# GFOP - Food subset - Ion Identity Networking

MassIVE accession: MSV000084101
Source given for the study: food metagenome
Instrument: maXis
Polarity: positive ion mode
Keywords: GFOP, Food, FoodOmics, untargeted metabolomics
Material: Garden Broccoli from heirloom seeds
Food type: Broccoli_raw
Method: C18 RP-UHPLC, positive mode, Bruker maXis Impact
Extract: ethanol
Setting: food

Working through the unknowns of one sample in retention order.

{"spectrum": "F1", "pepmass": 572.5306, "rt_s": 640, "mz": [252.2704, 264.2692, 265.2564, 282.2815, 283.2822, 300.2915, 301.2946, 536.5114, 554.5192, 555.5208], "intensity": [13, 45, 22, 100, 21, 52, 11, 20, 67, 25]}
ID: Ion formula probably C34H70NO5+. Another ion of the same compound would help confirm this.

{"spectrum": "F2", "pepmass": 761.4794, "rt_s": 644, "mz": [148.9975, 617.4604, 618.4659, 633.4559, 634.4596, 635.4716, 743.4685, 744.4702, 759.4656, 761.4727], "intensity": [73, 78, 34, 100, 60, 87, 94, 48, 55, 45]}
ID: Losses from the precursor: H2O to 743.4685.

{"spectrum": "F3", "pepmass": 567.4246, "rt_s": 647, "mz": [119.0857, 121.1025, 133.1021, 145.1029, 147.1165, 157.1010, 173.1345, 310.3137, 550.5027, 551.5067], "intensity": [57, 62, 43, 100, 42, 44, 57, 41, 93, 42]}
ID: Small ions: 157.1010 C12H13+, 121.1025 C9H13+, 119.0857 C9H11+.
